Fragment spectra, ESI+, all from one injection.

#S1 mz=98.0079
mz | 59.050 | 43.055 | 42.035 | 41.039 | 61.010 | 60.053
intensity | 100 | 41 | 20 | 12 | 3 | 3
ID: No annotation. tR 1.8 min.

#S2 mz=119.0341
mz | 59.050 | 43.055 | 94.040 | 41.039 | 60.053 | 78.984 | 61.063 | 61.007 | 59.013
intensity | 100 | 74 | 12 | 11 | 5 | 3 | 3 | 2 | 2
ann | - | - | - | C3H5+ (CH2O4 lost) | - | - | - | - | -
ID: Likely formula C4H6O4 ([M+H]+, ion C4H7O4+). tR 8.3 min.

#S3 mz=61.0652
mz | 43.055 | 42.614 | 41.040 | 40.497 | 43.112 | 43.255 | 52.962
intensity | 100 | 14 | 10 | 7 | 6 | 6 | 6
ann | C3H7+ (H2O lost) | - | - | - | - | - | -
ID: Best ion formula, uncertain: C3H9O+. tR 16.0 min.
Candidates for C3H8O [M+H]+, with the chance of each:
  Methoxyethane, CCOC (0.26)
  not listed (0.74)

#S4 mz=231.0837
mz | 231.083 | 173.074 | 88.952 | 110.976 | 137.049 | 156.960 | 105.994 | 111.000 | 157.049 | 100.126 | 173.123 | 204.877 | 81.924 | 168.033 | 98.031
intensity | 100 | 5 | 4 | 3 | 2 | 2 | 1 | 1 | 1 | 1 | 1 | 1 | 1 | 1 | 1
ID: Best ion formula, uncertain: C8H16NaO6+. This ion alone may not settle the call. tR 18.8 min.

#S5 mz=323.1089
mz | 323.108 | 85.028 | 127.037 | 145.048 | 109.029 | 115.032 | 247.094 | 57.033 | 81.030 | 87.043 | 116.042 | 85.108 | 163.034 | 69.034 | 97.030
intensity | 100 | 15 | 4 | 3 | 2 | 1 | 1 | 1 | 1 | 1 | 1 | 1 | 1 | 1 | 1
ann | C14H20NaO7+ (precursor) | C4H5O2+ | C4H8NaO3+ (C10H12O4 lost) | C4H10NaO4+ (C10H10O3 lost) | C6H5O2+ | - | C12H16NaO4+ (C2H4O3 lost) | C3H5O+ | C3H6NaO+ | C4H7O2+ | - | - | - | C4H5O+ | -
ID: [M+Na]+ of C14H20O7; a weak lead is Salidroside, OCC1OC(OCCc2ccc(O)cc2)C(O)C(O)C1O or something close to it. This ion alone may not settle the call. tR 19.8 min.

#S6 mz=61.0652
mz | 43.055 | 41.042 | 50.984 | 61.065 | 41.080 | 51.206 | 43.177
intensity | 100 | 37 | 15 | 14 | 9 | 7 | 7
ann | C3H7+ (H2O lost) | - | - | C3H9O+ (precursor) | - | - | -
ID: Best ion formula, uncertain: C3H9O+. tR 28.1 min.
Candidates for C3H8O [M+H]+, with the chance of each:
  propan-2-ol, CC(C)O (0.26)
  not listed (0.74)

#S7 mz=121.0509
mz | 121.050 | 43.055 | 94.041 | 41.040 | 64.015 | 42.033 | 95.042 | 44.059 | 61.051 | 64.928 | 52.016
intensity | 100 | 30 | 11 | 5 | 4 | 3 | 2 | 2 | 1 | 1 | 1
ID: Best ion formula, uncertain: C5H5N4+. The call may need more than this one scan. tR 31.4 min.

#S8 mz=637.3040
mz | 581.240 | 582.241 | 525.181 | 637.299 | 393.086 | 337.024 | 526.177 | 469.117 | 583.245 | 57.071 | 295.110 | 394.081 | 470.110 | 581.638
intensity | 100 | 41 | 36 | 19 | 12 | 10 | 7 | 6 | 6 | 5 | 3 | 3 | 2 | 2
ann | C29H43O8P2+ (C4H8 lost) | - | C25H35O8P2+ (C8H16 lost) | C33H51O8P2+ (precursor) | C15H23O8P2+ | - | - | C21H27O8P2+ (C12H24 lost) | - | - | - | - | - | -
ID: Best ion formula, uncertain: C33H51O8P2+. tR 34.7 min.
Candidates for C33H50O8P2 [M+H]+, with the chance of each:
  CC(C)(C)c1ccc(OP2(=O)OCC3(CO2)COP(=O)(Oc2ccc(C(C)(C)C)cc2C(C)(C)C)OC3)c(C(C)(C)C)c1 (0.47)
  not listed (0.53)

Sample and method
Source: Fraxinus excelsior
Instrument: 6520 Q-TOF LC/MS (Agilent)
Study design: Untargeted leaf metabolomics of ash (Fraxinus excelsior) trees with low or high susceptibility to ash dieback caused by Hymenoscyphus fraxineus. Five tolerant and five susceptible genotypes were each sampled in triplicate to find discriminating features such as iridoid glycosides.
Health: low susceptibility to ash dieback (tolerant)
Extract: 80% methanol
Genotype: tree genotype D
Material: leaf
Dataset: MetaboLights MTBLS372 - GNPS Metabolomic profiling of Fraxinus excelsior genotypes tolerant or susceptible to ash dieback disease reveals changes in iridoid glycosides
Accession: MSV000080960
